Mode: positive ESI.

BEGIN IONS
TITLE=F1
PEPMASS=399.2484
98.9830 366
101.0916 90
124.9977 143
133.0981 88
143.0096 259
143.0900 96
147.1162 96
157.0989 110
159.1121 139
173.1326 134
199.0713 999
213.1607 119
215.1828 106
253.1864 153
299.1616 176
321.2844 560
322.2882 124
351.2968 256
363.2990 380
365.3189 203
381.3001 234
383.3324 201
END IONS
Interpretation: Tentatively Tri(butoxyethyl)phosphate, CCCCOCCOP(=O)(OCCOCCCC)OCCOCCCC (C18H39O7P, [M+H]+). Much of the strong signal is not assigned to this ion. Elutes at 5.3 min.

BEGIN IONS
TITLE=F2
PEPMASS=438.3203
145.0983 170
157.0990 162 C12H13+
185.1325 168
199.1459 240 C15H19+
209.1328 203
211.1465 154 C16H19+
225.1620 179 C17H21+
227.1418 378 C16H19O+
235.1468 319 C18H19+
253.1567 418
259.1682 242
285.1837 200
311.2002 161
317.2244 433
335.2348 999 C24H31O+
336.2381 210
353.2453 494 C24H33O2+ (loss of CH11NO3)
354.2470 168
365.3189 168
367.2617 711 C25H35O2+ (loss of H9NO3)
368.2654 187
385.2705 325 C25H37O3+ (loss of 2 H2O + NH3)
END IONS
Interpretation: Tentatively COC(=O)CCC(C)C1CCC2C3C(=O)CC4CC(O)CCC4(C)C3CC(O)C12C (C25H40O5, [M+NH4]+). Class: Steroids and steroid derivatives. Confidence 0.53. Elutes at 5.3 min.
Possible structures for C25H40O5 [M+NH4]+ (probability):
  COC(=O)CCC(C)C1CCC2C3C(=O)CC4CC(O)CCC4(C)C3CC(O)C12C (0.53)
  not listed (0.47)

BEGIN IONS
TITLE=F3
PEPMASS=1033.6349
365.3183 344
366.3228 99
383.3280 995 C27H43O+
384.3326 312
401.3387 434
402.3412 109
412.2829 81
414.2963 60
430.2913 105
436.3748 144
448.3061 56
454.3916 54
459.3090 78
463.2872 602
464.2904 183
465.2921 54
466.3118 149
481.2964 999
482.2997 295
483.2969 102 C23H47O8S+
517.3164 88
534.3486 57
END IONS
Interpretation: Best ion formula, uncertain: C54H97O14S2+. Confidence 0.57. Elutes at 5.4 min.

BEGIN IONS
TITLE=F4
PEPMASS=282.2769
95.0846 32 C7H11+
96.0778 47
97.0984 20
107.0841 20 C8H11+
109.1009 47 C8H13+
121.1037 15
122.0981 22
135.1138 20
175.1080 14
187.1461 16
198.2129 18
224.1158 19
236.2399 22
252.2653 416 C17H34N+ (loss of CH2O)
253.2722 80
254.2743 25
262.2532 37
264.2661 470 C18H34N+ (loss of H2O)
265.2697 101
266.2711 16
268.9789 15
282.2773 999 C18H36NO+ (precursor)
END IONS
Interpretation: The ion is C18H36NO+. This scan alone may not settle the call. Confidence 0.98. Elutes at 5.4 min.

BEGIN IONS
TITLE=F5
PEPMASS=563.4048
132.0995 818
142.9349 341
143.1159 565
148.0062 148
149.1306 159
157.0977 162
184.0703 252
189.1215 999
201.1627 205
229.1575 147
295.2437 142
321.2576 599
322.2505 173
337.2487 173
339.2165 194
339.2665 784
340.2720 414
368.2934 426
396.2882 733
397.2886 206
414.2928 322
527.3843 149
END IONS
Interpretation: Likely formula C32H54N2O6 ([M+H]+, ion C32H55N2O6+). Elutes at 5.5 min.

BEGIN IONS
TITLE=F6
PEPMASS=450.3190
135.1154 214 C10H15+
145.1001 254 C11H13+
147.1134 281
158.0792 235 C7H12NO3+
159.1140 336
161.1294 345
173.1282 216
175.1465 258 C13H19+
199.1472 221 C15H19+
201.1619 397 C15H21+
211.1489 253
213.1640 375
215.1785 415 C16H23+
229.1596 244
253.1931 406
271.2037 858 C19H27O+
272.2086 232
321.2544 484 C24H33+
339.2657 752 C24H35O+
340.2691 305
414.2970 999 C26H40NO3+ (loss of 2 H2O)
415.3049 304 C26H41NO3+•
END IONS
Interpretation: Likely Glycoursodeoxycholic acid, CC(CCC(=O)NCC(=O)O)C1CCC2C3C(O)CC4CC(O)CCC4(C)C3CCC12C or a close isomer (C26H43NO5, [M+H]+). Class: Steroids and steroid derivatives. Confidence 0.74. Elutes at 5.5 min.
Possible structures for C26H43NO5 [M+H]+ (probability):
  glycodeoxycholic acid, CC(CCC(=O)NCC(=O)O)C1CCC2C3CCC4CC(O)CCC4(C)C3CC(O)C12C (0.08)
  Glycoursodeoxycholic acid, CC(CCC(=O)NCC(=O)O)C1CCC2C3C(O)CC4CC(O)CCC4(C)C3CCC12C (0.04)
  not listed (0.88)

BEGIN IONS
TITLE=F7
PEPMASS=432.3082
107.0848 419 C8H11+
119.0845 406 C9H11+
133.0976 496
135.1148 548 C10H15+
147.1152 860 C11H15+
149.1309 419 C11H17+
158.0799 367 C7H12NO3+
159.1134 598
161.1341 845
173.1322 452
175.1407 419
177.1277 388
199.1452 735 C15H19+
201.1593 370
209.1294 473 C16H17+
211.1451 607 C16H19+
213.1616 730 C16H21+
227.1499 430
255.2100 381 C19H27+
321.2556 462 C24H33+
337.2483 403 C24H33O+ (loss of C2H9NO3)
339.2657 999 C24H35O+ (loss of C2H7NO3)
END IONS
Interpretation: Likely Glycoursodeoxycholic acid, CC(CCC(=O)NCC(=O)O)C1CCC2C3C(O)CC4CC(O)CCC4(C)C3CCC12C or a close isomer (C26H43NO5, [M+H-H2O]+). Class: Steroids and steroid derivatives. Confidence 0.83. Elutes at 5.6 min.

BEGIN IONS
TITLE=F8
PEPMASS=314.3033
105.0293 52
109.0967 54
149.0594 73
210.0974 36
212.2378 126
213.2372 31
220.1267 39
224.1173 156
226.0969 61
256.1436 40
266.2822 465 C18H36N+ (loss of CH4O2)
267.2902 50
278.2816 326 C19H36N+ (loss of 2 H2O)
279.2898 52
284.1385 54
294.2860 54
296.2924 999 C19H38NO+ (loss of H2O)
297.0745 59
297.2978 280
298.0845 225
299.0904 49
312.3038 125
END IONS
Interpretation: Likely formula C19H39NO2 ([M+H]+, ion C19H40NO2+). Confidence 0.82. Elutes at 5.6 min.

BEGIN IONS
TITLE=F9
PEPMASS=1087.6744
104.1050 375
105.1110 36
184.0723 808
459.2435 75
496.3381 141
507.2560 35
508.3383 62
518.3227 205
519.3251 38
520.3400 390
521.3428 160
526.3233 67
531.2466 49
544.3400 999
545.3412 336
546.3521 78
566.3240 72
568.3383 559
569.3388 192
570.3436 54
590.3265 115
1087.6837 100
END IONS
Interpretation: The ion is C56H101N2O14P2+. Much of the strong signal is not assigned to this ion. Elutes at 5.8 min.

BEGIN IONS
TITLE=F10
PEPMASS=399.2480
95.0850 74 C7H11+
98.9817 440
107.0788 84
121.0977 65
124.9980 183 C2H6O4P+
129.0724 76
143.0089 200 C2H8O5P+
149.0955 70 C10H13O+
161.1276 63
184.0746 227
199.0710 999 C6H16O5P+
202.1636 62
204.1047 73
237.2206 84 C16H29O+
255.2325 96
296.2990 71
299.1288 72
299.1625 137
339.2585 120
381.3010 61
384.3045 81
397.3182 71
END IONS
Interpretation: Tentatively Tri(butoxyethyl)phosphate, CCCCOCCOP(=O)(OCCOCCCC)OCCOCCCC (C18H39O7P, [M+H]+). Class: Organic phosphoric acids and derivatives. Confidence 0.56. Elutes at 5.9 min.
Possible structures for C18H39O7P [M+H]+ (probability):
  Tri(butoxyethyl)phosphate, CCCCOCCOP(=O)(OCCOCCCC)OCCOCCCC (0.60)
  tris[1-(2-methylpropoxy)ethyl] phosphate, CC(C)COC(C)OP(=O)(OC(C)OCC(C)C)OC(C)OCC(C)C (0.14)
  not listed (0.26)

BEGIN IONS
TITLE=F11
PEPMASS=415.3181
105.0675 191
133.0979 206
145.0989 307 C11H13+
147.1150 260 C11H15+
159.1138 407
171.1146 190 C13H15+
173.1302 198 C13H17+
183.1153 258 C14H15+
185.1285 325
199.1479 475
209.1306 248 C16H17+
211.1438 317
213.1624 543 C16H21+
227.1378 349
227.1772 360 C17H23+
229.1594 190
245.1512 517 C16H21O2+
319.2393 280 C24H31+ (loss of C3H12O3)
337.2500 216 C24H33O+ (loss of C3H10O2)
355.2603 999 C24H35O2+ (loss of C3H8O)
356.2631 238
397.3094 579
END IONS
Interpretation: [M+H-2H2O]+ of C27H46O5; a weak lead is CC(C)OC(=O)CCC(C)C1CCC2C3C(O)CC4CC(O)CCC4(C)C3CC(O)C12C or something close to it. Class: Steroids and steroid derivatives. Confidence 0.51. Elutes at 6.2 min.
Possible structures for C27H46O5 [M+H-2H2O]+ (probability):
  CC(C)OC(=O)CCC(C)C1CCC2C3C(O)CC4CC(O)CCC4(C)C3CC(O)C12C (0.39)
  CCCOC(=O)CCC(C)C1CCC2C3C(O)CC4CC(O)CCC4(C)C3CC(O)C12C (0.12)
  CC(C)OC1CCC2(C)C(C1)CC(O)C1C2CC(O)C2(C)C(C(C)CCC(=O)O)CCC12 (0.06)
  not listed (0.43)

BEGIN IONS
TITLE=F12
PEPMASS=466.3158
145.1007 180 C11H13+
147.1174 165
158.0793 260 C7H12NO3+
159.1160 248 C12H15+
199.1446 262
201.1619 165 C15H21+
209.1318 386 C16H17+
211.1457 233 C16H19+
213.1615 398 C16H21+
227.1422 409 C16H19O+
227.1778 239 C17H23+
241.1934 171 C18H25+
245.1534 171
292.2988 255 C20H38N+
319.2390 506 C24H31+
337.2505 999 C24H33O+
338.2534 266
355.2620 353 C24H35O2+
397.3077 458
412.2820 659 C26H38NO3+ (loss of 3 H2O)
413.2834 182
414.2974 218
END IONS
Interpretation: Likely glycohyocholic acid, CC(CCC(=O)NCC(=O)O)C1CCC2C3C(O)C(O)C4CC(O)CCC4(C)C3CCC12C or a close isomer (C26H43NO6, [M+H]+). Class: Steroids and steroid derivatives. This scan alone may not settle the call. Confidence 0.75. Elutes at 6.3 min.
Possible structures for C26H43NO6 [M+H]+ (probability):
  glycohyocholic acid, CC(CCC(=O)NCC(=O)O)C1CCC2C3C(O)C(O)C4CC(O)CCC4(C)C3CCC12C (0.43)
  CC(CCC(=O)NCC(=O)O)C1CCC2C3CC(O)C4(O)CC(O)CCC4(C)C3CCC12C (0.07)
  CC(CCC(=O)NCC(=O)O)C1CCC2C3(O)CCC4CC(O)CCC4(C)C3CC(O)C12C (0.05)
  not listed (0.45)

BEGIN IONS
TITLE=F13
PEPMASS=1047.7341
184.0719 999 C5H15NO4P+
185.0750 57
522.3498 35
524.3696 415
525.3716 123
546.3509 42
1047.7382 36
END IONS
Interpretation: Best ion formula, uncertain: C52H109N2O14P2+. Class: Glycerophospholipids. Confidence 0.80. Elutes at 6.3 min.

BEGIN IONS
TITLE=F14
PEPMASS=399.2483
98.9833 508 H4O4P+
121.0630 107 C8H9O+
121.0982 80
124.9992 196 C2H6O4P+
143.0090 296 C2H8O5P+
145.0863 69
157.0997 85 C12H13+
159.1179 126
184.0641 128
189.1644 77
199.0712 999 C6H16O5P+
200.0704 58
253.1925 136
271.1985 115
284.2866 313
285.2950 74
299.1551 110
311.2660 122
311.2950 242
360.2933 83
397.3459 60
399.2462 93 C18H40O7P+ (precursor)
END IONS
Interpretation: Tentatively Tri(butoxyethyl)phosphate, CCCCOCCOP(=O)(OCCOCCCC)OCCOCCCC (C18H39O7P, [M+H]+). Class: Organic phosphoric acids and derivatives. Confidence 0.56. Elutes at 6.5 min.
Possible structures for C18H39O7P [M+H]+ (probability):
  Tri(butoxyethyl)phosphate, CCCCOCCOP(=O)(OCCOCCCC)OCCOCCCC (0.61)
  tris[1-(2-methylpropoxy)ethyl] phosphate, CC(C)COC(C)OP(=O)(OC(C)OCC(C)C)OC(C)OCC(C)C (0.15)
  not listed (0.24)

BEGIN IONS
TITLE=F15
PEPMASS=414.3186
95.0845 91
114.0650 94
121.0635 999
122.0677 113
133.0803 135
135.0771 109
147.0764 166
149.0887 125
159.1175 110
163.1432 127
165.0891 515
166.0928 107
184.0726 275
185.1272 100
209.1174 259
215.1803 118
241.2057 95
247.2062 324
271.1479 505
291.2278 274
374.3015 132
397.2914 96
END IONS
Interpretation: The ion is C23H44NO5+. Elutes at 6.6 min.

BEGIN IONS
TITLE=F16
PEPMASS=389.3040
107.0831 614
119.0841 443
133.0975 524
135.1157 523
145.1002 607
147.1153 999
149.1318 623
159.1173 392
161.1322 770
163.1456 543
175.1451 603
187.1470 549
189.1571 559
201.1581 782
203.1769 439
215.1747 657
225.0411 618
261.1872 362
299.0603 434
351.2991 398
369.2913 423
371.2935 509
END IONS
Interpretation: The ion is C25H41O3+. Elutes at 6.6 min.

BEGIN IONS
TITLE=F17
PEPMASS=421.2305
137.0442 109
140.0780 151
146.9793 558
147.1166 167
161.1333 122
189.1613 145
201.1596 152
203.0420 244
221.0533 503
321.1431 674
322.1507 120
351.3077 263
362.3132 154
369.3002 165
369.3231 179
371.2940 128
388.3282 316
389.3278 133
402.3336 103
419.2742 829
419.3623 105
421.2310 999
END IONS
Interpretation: The ion is C18H39NaO7P+. Elutes at 6.6 min.

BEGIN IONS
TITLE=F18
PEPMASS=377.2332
95.0837 42 C7H11+
104.9569 29
104.9990 415 C3H5O2S+
106.0011 28
119.0148 999 C4H7O2S+
119.0849 29
125.0975 28
131.0805 31
135.0742 30
139.0613 28
153.0850 31
161.1245 29
171.1195 34
173.1309 31
191.0338 53
255.1589 27
319.3133 38
320.3277 98
359.2669 29
375.2543 56
375.2941 29
375.3798 159
END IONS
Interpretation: Best ion formula, uncertain: C19H37O5S+. Confidence 0.55. Elutes at 6.7 min.

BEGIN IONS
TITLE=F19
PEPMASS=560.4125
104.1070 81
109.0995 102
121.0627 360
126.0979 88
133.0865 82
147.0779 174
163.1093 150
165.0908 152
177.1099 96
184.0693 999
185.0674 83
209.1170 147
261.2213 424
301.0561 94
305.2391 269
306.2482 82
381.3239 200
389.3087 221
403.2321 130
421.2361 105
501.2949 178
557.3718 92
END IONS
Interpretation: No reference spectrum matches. No confident formula. By mass alone: 109.0995 C8H13+, 104.1070 C5H14NO+. Elutes at 6.8 min.

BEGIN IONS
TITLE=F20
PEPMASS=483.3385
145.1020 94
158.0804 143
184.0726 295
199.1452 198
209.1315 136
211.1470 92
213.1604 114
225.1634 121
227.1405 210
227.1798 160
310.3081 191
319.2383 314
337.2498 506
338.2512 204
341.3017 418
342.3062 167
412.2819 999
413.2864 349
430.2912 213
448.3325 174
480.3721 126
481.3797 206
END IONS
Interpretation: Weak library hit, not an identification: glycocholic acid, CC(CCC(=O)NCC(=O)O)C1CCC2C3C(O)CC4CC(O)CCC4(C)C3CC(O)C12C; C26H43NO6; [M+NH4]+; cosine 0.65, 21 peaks. No confident formula. By mass alone: 158.0804 C7H12NO3+. Elutes at 6.8 min.

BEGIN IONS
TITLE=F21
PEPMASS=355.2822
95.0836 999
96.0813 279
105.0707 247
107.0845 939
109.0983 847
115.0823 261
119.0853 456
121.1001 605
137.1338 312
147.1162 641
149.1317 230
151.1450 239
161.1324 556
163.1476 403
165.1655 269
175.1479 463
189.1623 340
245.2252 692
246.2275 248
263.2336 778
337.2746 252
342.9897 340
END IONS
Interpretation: The ion is C21H39O4+. This scan alone may not settle the call. Elutes at 6.8 min.

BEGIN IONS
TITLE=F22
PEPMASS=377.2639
105.0674 66
119.0871 38
129.0678 44 C10H9+
131.0838 85 C10H11+
133.0986 70
135.0832 44
135.1132 51
143.0840 76 C11H11+
145.1010 38
147.1121 72
157.0988 46 C12H13+
159.1135 38
161.1285 47
169.1001 38 C13H13+
171.1107 42
175.1449 34
185.1308 42 C14H17+
189.1292 48
203.1761 42
269.2260 68
375.3719 78
377.2633 999 C21H38NaO4+ (precursor)
END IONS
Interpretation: Likely the lipid MG 18:2 (C21H38O4, [M+Na]+). This ion alone may not settle the call. Confidence 0.90. Elutes at 6.9 min.

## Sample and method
Source given for the study: animalia
MS platform: maXis
Preparation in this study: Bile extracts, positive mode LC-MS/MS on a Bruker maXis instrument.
Material: bile
Method: positive mode LC-MS/MS, maXis
Study: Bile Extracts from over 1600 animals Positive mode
